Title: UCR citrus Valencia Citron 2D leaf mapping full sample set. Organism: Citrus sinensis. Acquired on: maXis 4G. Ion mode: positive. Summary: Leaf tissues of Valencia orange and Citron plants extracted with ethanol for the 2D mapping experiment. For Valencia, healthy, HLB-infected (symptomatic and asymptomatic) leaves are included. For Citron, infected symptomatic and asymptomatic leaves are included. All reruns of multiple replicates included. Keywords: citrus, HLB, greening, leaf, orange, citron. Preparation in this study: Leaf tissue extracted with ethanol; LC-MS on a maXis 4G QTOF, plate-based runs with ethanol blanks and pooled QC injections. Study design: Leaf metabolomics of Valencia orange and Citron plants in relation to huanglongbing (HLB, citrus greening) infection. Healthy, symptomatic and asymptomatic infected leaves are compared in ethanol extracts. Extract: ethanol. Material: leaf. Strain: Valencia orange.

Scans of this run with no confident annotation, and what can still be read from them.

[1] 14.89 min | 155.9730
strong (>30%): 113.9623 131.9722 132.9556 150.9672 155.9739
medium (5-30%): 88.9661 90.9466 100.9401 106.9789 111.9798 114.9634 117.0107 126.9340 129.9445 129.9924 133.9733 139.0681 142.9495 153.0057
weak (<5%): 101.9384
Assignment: Reads as inorganic or metal-containing ion.

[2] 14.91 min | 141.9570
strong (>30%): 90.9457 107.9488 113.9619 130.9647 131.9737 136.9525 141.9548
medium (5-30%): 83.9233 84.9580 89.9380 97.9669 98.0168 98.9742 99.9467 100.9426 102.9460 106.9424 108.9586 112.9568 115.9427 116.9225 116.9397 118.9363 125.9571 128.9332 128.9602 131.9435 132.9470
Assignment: Reads as inorganic or metal-containing ion.

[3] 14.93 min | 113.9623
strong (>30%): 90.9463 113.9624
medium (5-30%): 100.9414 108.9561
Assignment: Reads as inorganic or metal-containing ion. A better scan would help confirm this.

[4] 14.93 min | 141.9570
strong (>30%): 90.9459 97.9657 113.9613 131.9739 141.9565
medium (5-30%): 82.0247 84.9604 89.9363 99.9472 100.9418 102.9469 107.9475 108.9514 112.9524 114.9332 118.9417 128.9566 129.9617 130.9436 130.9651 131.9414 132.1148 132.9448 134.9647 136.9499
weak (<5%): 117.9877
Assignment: Reads as inorganic or metal-containing ion.

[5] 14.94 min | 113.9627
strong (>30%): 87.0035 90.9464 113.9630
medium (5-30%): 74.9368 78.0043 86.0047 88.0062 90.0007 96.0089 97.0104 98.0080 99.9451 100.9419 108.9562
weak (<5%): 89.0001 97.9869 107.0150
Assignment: Probably not a sample metabolite as such: iron adduct ion, FeC2H4NO+.

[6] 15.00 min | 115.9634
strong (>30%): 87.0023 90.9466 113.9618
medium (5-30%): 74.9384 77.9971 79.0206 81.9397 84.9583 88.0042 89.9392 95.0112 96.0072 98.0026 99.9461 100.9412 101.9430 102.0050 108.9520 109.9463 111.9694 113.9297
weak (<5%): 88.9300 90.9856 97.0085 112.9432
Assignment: Reads as inorganic or metal-containing ion. A better scan would help confirm this.
